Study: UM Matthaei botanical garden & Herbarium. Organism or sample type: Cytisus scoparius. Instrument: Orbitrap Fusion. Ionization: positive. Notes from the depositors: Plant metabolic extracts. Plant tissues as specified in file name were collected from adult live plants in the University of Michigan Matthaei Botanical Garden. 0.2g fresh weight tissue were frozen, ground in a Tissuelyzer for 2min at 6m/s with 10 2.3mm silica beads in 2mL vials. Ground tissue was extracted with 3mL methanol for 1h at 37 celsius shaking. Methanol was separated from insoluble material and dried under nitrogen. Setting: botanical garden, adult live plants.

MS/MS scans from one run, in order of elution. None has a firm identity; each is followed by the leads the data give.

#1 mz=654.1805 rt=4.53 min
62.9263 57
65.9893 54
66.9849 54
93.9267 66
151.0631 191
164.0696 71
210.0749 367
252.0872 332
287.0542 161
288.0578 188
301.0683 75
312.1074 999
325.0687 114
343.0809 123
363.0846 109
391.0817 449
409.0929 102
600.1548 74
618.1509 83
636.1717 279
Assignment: Best ion formula, uncertain: C30H33NNaO14+. This ion alone may not settle the call.
Annotated peaks: 151.0631: C8H9NO2+•; 252.0872: C12H14NO5+; 287.0542: C15H11O6+; 301.0683: C14H14NaO6+; 312.1074: C14H18NO7+; 325.0687: C16H14NaO6+; 343.0809: C18H15O7+; 391.0817: C22H15O7+; 409.0929: C22H17O8+; 636.1717: C30H31NNaO13+ loss of H2O

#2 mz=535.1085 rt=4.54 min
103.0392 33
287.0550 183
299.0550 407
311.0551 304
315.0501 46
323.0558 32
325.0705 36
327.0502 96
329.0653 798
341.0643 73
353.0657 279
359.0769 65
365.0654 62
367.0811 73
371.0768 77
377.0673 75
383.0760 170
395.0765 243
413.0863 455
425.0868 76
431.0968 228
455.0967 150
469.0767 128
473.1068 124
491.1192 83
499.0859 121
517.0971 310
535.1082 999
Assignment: [M+H]+ of C24H22O14; a weak lead is O=C(O)CC(=O)OC1C(c2c(O)cc(O)c3c(=O)cc(-c4ccc(O)c(O)c4)oc23)OC(CO)C(O)C1O or something close to it. Class: Flavonoids.
Annotated peaks: 103.0392: C4H7O3+; 287.0550: C15H11O6+; 299.0550: C16H11O6+; 311.0551: C17H11O6+; 315.0501: C16H11O7+; 323.0558: C18H11O6+; 325.0705: C18H13O6+; 327.0502: C17H11O7+; 329.0653: C17H13O7+; 341.0643: C18H13O7+ loss of C6H10O7; 353.0657: C19H13O7+ loss of C5H10O7; 359.0769: C18H15O8+ loss of C6H8O6; 365.0654: C20H13O7+ loss of C4H10O7; 367.0811: C20H15O7+ loss of C4H8O7; 371.0768: C19H15O8+ loss of C5H8O6; 377.0673: C21H13O7+ loss of C3H10O7; 383.0760: C20H15O8+ loss of C4H8O6; 395.0765: C21H15O8+ loss of C3H8O6; 413.0863: C21H17O9+ loss of C3H6O5; 425.0868: C22H17O9+ loss of C2H6O5; 431.0968: C21H19O10+ loss of C3H4O4; 455.0967: C23H19O10+ loss of CH4O4; 469.0767: C23H17O11+ loss of CH6O3; 473.1068: C23H21O11+ loss of CH2O3; 491.1192: C23H23O12+ loss of CO2; 499.0859: C24H19O12+ loss of 2 H2O; 517.0971: C24H21O13+ loss of H2O; 535.1082: precursor
Candidates for C24H22O14 [M+H]+, with the chance of each: O=C(O)CC(=O)OC1C(c2c(O)cc(O)c3c(=O)cc(-c4ccc(O)c(O)c4)oc23)OC(CO)C(O)C1O: 0.35; O=C(O)CC(=O)OCC1OC(c2c(O)cc3oc(-c4ccc(O)c(O)c4)cc(=O)c3c2O)C(O)C(O)C1O: 0.10; O=C(O)CC(=O)OC1C(c2c(O)cc3oc(-c4ccc(O)c(O)c4)cc(=O)c3c2O)OC(CO)C(O)C1O (in silico): 0.03; not listed: 0.52

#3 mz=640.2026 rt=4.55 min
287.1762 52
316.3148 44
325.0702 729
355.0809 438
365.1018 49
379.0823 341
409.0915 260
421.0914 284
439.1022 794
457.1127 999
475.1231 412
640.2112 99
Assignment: Best ion formula, uncertain: C32H34NO13+.
Annotated peaks: 325.0702: C18H13O6+; 355.0809: C19H15O7+; 365.1018: C21H17O6+; 379.0823: C21H15O7+; 409.0915: C22H17O8+; 421.0914: C23H17O8+; 439.1022: C23H19O9+; 457.1127: C23H21O10+ loss of C9H13NO3; 475.1231: C23H23O11+ loss of C9H11NO2

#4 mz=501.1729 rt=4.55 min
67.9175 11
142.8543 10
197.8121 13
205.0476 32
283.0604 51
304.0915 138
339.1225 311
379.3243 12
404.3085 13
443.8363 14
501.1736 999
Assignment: Best ion formula, uncertain: C24H30NaO10+.
Annotated peaks: 205.0476: C9H10NaO4+; 283.0604: C16H11O5+; 304.0915: C14H17NaO6+•; 339.1225: C20H19O5+ loss of C4H11NaO5; 501.1736: precursor

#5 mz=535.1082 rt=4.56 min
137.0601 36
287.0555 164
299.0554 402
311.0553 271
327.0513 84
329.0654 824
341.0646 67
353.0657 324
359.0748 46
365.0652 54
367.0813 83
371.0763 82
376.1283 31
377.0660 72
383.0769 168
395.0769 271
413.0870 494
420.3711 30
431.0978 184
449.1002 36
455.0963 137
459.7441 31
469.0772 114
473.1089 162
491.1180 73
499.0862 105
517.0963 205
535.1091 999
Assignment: [M+H]+ of C24H22O14; a weak lead is O=C(O)CC(=O)OC1C(c2c(O)cc(O)c3c(=O)cc(-c4ccc(O)c(O)c4)oc23)OC(CO)C(O)C1O or something close to it.
Annotated peaks: 137.0601: C8H9O2+; 287.0555: C15H11O6+; 299.0554: C16H11O6+; 311.0553: C17H11O6+; 327.0513: C17H11O7+; 329.0654: C17H13O7+; 341.0646: C18H13O7+ loss of C6H10O7; 353.0657: C19H13O7+ loss of C5H10O7; 359.0748: C18H15O8+ loss of C6H8O6; 365.0652: C20H13O7+ loss of C4H10O7; 367.0813: C20H15O7+ loss of C4H8O7; 371.0763: C19H15O8+ loss of C5H8O6; 377.0660: C21H13O7+ loss of C3H10O7; 383.0769: C20H15O8+ loss of C4H8O6; 395.0769: C21H15O8+ loss of C3H8O6; 413.0870: C21H17O9+ loss of C3H6O5; 431.0978: C21H19O10+ loss of C3H4O4; 455.0963: C23H19O10+ loss of CH4O4; 469.0772: C23H17O11+ loss of CH6O3; 473.1089: C23H21O11+ loss of CH2O3; 491.1180: C23H23O12+ loss of CO2; 499.0862: C24H19O12+ loss of 2 H2O; 517.0963: C24H21O13+ loss of H2O; 535.1091: precursor
Candidates for C24H22O14 [M+H]+, with the chance of each: O=C(O)CC(=O)OC1C(c2c(O)cc(O)c3c(=O)cc(-c4ccc(O)c(O)c4)oc23)OC(CO)C(O)C1O: 0.35; O=C(O)CC(=O)OCC1OC(c2c(O)cc3oc(-c4ccc(O)c(O)c4)cc(=O)c3c2O)C(O)C(O)C1O: 0.10; O=C(O)CC(=O)OC1C(c2c(O)cc3oc(-c4ccc(O)c(O)c4)cc(=O)c3c2O)OC(CO)C(O)C1O (in silico): 0.03; not listed: 0.52

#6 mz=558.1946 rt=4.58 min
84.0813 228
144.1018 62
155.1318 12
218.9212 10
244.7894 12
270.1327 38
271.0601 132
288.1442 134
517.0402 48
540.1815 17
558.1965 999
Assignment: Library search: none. Ranked ion formulas (unconfirmed): C26H33NNaO11+ (score 0.77, explains 77%). Top candidate: [M+Na]+ of C26H33NO11. If C26H33NNaO11+: peaks explained: 540.1815 C26H31NNaO10+, 288.1442 C13H22NO6+, 271.0601 C15H11O5+, 270.1327 C13H20NO5+, 144.1018 C7H14NO2+, 84.0813 C5H10N+.

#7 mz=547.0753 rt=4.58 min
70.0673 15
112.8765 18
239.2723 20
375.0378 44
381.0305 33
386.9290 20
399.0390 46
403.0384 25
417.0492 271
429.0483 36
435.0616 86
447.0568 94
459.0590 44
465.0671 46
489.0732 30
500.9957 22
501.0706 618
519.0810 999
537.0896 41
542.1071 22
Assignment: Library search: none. Formula: undetermined. Losses from the precursor: CO to 519.0810, CH2O2 to 501.0706.

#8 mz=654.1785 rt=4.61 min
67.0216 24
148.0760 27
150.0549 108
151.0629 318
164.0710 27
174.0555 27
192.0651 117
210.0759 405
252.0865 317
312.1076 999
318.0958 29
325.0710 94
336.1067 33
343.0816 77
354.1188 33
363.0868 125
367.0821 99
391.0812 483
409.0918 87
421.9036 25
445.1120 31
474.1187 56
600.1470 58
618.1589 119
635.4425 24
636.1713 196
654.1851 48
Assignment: Best ion formula, uncertain: C30H33NNaO14+. This ion alone may not settle the call.
Annotated peaks: 150.0549: C8H8NO2+; 151.0629: C8H9NO2+•; 192.0651: C10H10NO3+; 210.0759: C10H12NO4+; 252.0865: C12H14NO5+; 312.1076: C14H18NO7+; 325.0710: C18H13O6+; 343.0816: C18H15O7+; 363.0868: C21H15O6+; 367.0821: C20H15O7+; 391.0812: C22H15O7+; 409.0918: C22H17O8+; 636.1713: C30H31NNaO13+ loss of H2O; 654.1851: precursor

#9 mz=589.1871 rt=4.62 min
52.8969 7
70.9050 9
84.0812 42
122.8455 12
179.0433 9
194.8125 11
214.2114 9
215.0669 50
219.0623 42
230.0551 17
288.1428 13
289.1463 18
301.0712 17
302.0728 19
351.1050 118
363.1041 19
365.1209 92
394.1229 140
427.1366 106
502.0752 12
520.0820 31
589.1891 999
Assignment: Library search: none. Formula: undetermined. Losses from the precursor: C6H10O5 to 427.1366. Small ions: 84.0812 C5H10N+. Commonly read as 84.0812 (lysine or pipecolate immonium), though other structures fit.

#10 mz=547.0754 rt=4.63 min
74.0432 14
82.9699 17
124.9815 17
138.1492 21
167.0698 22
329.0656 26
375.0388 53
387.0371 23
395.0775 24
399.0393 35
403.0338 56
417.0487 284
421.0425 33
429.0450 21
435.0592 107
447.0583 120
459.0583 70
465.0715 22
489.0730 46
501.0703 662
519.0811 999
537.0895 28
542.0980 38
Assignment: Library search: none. Ranked ion formulas (unconfirmed): C21H23O15S+ (score 0.58, explains 85%). If C21H23O15S+: fragment formulas: 519.0811 C20H23O14S+, 501.0703 C20H21O13S+, 459.0583 C18H19O12S+, 447.0583 C17H19O12S+, 435.0592 C16H19O12S+, 417.0487 C16H17O11S+, 403.0338 C15H15O11S+. Losses from the precursor: CO to 519.0811, CH2O2 to 501.0703.

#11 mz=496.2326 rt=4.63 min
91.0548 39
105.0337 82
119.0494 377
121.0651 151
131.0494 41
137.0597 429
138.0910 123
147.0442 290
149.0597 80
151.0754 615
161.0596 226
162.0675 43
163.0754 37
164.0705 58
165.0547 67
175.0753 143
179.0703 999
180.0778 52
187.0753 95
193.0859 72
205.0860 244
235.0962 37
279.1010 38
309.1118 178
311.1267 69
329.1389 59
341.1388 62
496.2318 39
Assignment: Likely formula C28H33NO7 ([M+H]+, ion C28H34NO7+).
Annotated peaks: 105.0337: C7H5O+; 119.0494: C8H7O+; 121.0651: C8H9O+; 131.0494: C9H7O+; 137.0597: C8H9O2+; 138.0910: C8H12NO+; 147.0442: C9H7O2+; 149.0597: C9H9O2+; 151.0754: C9H11O2+; 161.0596: C10H9O2+; 164.0705: C9H10NO2+; 165.0547: C9H9O3+; 175.0753: C11H11O2+; 179.0703: C10H11O3+; 187.0753: C12H11O2+; 193.0859: C11H13O3+; 205.0860: C12H13O3+; 309.1118: C19H17O4+ loss of C9H17NO3; 311.1267: C19H19O4+ loss of C9H15NO3; 329.1389: C19H21O5+ loss of C9H13NO2; 341.1388: C20H21O5+ loss of C8H13NO2; 496.2318: precursor

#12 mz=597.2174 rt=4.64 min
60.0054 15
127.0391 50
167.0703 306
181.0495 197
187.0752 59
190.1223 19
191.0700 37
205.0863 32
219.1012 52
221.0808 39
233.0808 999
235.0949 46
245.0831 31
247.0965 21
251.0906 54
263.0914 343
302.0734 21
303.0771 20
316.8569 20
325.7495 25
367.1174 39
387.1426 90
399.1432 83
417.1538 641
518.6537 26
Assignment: [M+H]+ of C28H36O14; a weak lead is COc1cc(C(=O)C2COC(c3cc(OC)c(OC4OC(CO)C(O)C(O)C4O)c(OC)c3)C2CO)cc(OC)c1O or something close to it. Class: Lignan glycosides.
Annotated peaks: 127.0391: C6H7O3+; 167.0703: C9H11O3+; 181.0495: C9H9O4+; 187.0752: C12H11O2+; 219.1012: C13H15O3+; 233.0808: C13H13O4+; 251.0906: C13H15O5+; 263.0914: C14H15O5+; 387.1426: C21H23O7+; 399.1432: C22H23O7+ loss of C6H14O7; 417.1538: C22H25O8+ loss of C6H12O6

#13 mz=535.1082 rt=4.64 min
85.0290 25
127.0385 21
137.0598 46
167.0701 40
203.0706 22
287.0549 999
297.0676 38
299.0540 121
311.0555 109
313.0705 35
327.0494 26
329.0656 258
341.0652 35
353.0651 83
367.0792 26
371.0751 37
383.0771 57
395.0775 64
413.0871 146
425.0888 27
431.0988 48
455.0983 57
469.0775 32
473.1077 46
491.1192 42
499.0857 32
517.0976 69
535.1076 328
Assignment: [M+H]+ of C24H22O14; a weak lead is Luteolin 7-O-(6''-malonylglucoside), O=C(O)CC(=O)OCC1OC(Oc2cc(O)c3c(=O)cc(-c4ccc(O)c(O)c4)oc3c2)C(O)C(O)C1O or something close to it.
Annotated peaks: 137.0598: C8H9O2+; 287.0549: C15H11O6+; 299.0540: C16H11O6+; 311.0555: C17H11O6+; 329.0656: C17H13O7+; 353.0651: C19H13O7+ loss of C5H10O7; 383.0771: C20H15O8+ loss of C4H8O6; 395.0775: C21H15O8+ loss of C3H8O6; 413.0871: C21H17O9+ loss of C3H6O5; 431.0988: C21H19O10+ loss of C3H4O4; 455.0983: C23H19O10+ loss of CH4O4; 473.1077: C23H21O11+ loss of CH2O3; 491.1192: C23H23O12+ loss of CO2; 517.0976: C24H21O13+ loss of H2O; 535.1076: precursor

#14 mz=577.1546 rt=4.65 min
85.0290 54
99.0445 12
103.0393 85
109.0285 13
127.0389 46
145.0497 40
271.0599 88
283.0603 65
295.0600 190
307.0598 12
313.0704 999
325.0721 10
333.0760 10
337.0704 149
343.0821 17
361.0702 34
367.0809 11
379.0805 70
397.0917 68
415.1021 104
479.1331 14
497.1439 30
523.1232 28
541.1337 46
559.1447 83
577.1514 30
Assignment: [M+H]+ of C27H28O14; a weak lead is Vitexin 6''-(3-hydroxy-3-methylglutarate), CC(O)(CC(=O)O)CC(=O)OCC1OC(c2c(O)cc(O)c3c(=O)cc(-c4ccc(O)cc4)oc23)C(O)C(O)C1O or something close to it.
Annotated peaks: 85.0290: C4H5O2+; 103.0393: C4H7O3+; 127.0389: C6H7O3+; 145.0497: C6H9O4+; 271.0599: C15H11O5+; 283.0603: C16H11O5+; 295.0600: C17H11O5+; 313.0704: C17H13O6+; 337.0704: C19H13O6+; 379.0805: C21H15O7+ loss of C6H14O7; 397.0917: C21H17O8+ loss of C6H12O6; 415.1021: C21H19O9+ loss of C6H10O5; 541.1337: C27H25O12+ loss of 2 H2O; 559.1447: C27H27O13+ loss of H2O; 577.1514: precursor
Candidates for C27H28O14 [M+H]+, with the chance of each: Vitexin 6''-(3-hydroxy-3-methylglutarate), CC(O)(CC(=O)O)CC(=O)OCC1OC(c2c(O)cc(O)c3c(=O)cc(-c4ccc(O)cc4)oc23)C(O)C(O)C1O: 0.34; not listed: 0.66

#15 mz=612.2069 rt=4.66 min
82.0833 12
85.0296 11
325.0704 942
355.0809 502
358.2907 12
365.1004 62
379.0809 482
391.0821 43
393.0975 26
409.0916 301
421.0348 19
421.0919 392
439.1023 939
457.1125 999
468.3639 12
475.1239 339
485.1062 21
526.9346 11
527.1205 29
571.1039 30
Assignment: Best ion formula, uncertain: C31H34NO12+.
Annotated peaks: 325.0704: C18H13O6+; 355.0809: C19H15O7+; 365.1004: C21H17O6+; 379.0809: C21H15O7+; 391.0821: C22H15O7+; 409.0916: C22H17O8+; 421.0919: C23H17O8+ loss of C8H17NO4; 439.1023: C23H19O9+ loss of C8H15NO3; 457.1125: C23H21O10+ loss of C8H13NO2; 475.1239: C23H23O11+ loss of C8H11NO

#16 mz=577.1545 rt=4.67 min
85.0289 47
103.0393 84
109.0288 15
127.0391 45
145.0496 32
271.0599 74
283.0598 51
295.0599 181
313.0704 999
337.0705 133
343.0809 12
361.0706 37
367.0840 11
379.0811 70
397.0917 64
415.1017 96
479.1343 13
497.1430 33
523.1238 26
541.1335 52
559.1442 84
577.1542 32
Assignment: [M+H]+ of C27H28O14; a weak lead is Vitexin 6''-(3-hydroxy-3-methylglutarate), CC(O)(CC(=O)O)CC(=O)OCC1OC(c2c(O)cc(O)c3c(=O)cc(-c4ccc(O)cc4)oc23)C(O)C(O)C1O or something close to it.
Annotated peaks: 85.0289: C4H5O2+; 103.0393: C4H7O3+; 127.0391: C6H7O3+; 271.0599: C15H11O5+; 283.0598: C16H11O5+; 295.0599: C17H11O5+; 313.0704: C17H13O6+; 337.0705: C19H13O6+; 379.0811: C21H15O7+ loss of C6H14O7; 397.0917: C21H17O8+ loss of C6H12O6; 415.1017: C21H19O9+ loss of C6H10O5; 541.1335: C27H25O12+ loss of 2 H2O; 559.1442: C27H27O13+ loss of H2O; 577.1542: precursor
Candidates for C27H28O14 [M+H]+, with the chance of each: Vitexin 6''-(3-hydroxy-3-methylglutarate), CC(O)(CC(=O)O)CC(=O)OCC1OC(c2c(O)cc(O)c3c(=O)cc(-c4ccc(O)cc4)oc23)C(O)C(O)C1O: 0.34; not listed: 0.66

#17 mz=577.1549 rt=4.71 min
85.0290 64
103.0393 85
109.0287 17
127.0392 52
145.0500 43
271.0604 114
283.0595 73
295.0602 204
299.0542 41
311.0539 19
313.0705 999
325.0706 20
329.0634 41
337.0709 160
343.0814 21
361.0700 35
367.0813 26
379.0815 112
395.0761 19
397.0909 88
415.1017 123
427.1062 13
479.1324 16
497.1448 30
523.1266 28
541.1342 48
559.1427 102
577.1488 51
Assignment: [M+H]+ of C27H28O14; a weak lead is Vitexin 6''-(3-hydroxy-3-methylglutarate), CC(O)(CC(=O)O)CC(=O)OCC1OC(c2c(O)cc(O)c3c(=O)cc(-c4ccc(O)cc4)oc23)C(O)C(O)C1O or something close to it.
Annotated peaks: 85.0290: C4H5O2+; 103.0393: C4H7O3+; 127.0392: C6H7O3+; 145.0500: C6H9O4+; 271.0604: C15H11O5+; 283.0595: C16H11O5+; 295.0602: C17H11O5+; 299.0542: C16H11O6+; 313.0705: C17H13O6+; 337.0709: C19H13O6+; 379.0815: C21H15O7+ loss of C6H14O7; 397.0909: C21H17O8+ loss of C6H12O6; 415.1017: C21H19O9+ loss of C6H10O5; 541.1342: C27H25O12+ loss of 2 H2O; 559.1427: C27H27O13+ loss of H2O; 577.1488: precursor
Candidates for C27H28O14 [M+H]+, with the chance of each: Vitexin 6''-(3-hydroxy-3-methylglutarate), CC(O)(CC(=O)O)CC(=O)OCC1OC(c2c(O)cc(O)c3c(=O)cc(-c4ccc(O)cc4)oc23)C(O)C(O)C1O: 0.34; not listed: 0.66

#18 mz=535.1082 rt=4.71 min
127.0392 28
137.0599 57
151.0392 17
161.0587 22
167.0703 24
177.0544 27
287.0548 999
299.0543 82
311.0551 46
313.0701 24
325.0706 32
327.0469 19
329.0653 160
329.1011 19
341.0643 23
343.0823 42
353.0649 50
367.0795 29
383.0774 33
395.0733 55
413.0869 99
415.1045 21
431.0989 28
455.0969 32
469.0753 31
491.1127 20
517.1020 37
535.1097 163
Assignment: [M+H]+ of C24H22O14; a weak lead is Luteolin 7-O-(6''-malonylglucoside), O=C(O)CC(=O)OCC1OC(Oc2cc(O)c3c(=O)cc(-c4ccc(O)c(O)c4)oc3c2)C(O)C(O)C1O or something close to it.
Annotated peaks: 137.0599: C8H9O2+; 287.0548: C15H11O6+; 299.0543: C16H11O6+; 311.0551: C17H11O6+; 329.0653: C17H13O7+; 343.0823: C18H15O7+ loss of C6H8O7; 353.0649: C19H13O7+ loss of C5H10O7; 413.0869: C21H17O9+ loss of C3H6O5; 535.1097: precursor

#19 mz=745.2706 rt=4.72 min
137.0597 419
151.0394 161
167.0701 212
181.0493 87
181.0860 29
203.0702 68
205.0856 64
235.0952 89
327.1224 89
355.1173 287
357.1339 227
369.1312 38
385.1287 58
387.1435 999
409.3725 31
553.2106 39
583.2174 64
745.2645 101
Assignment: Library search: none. Ranked ion formulas (unconfirmed): C38H41N4O12+ (score 0.09, explains 97%).
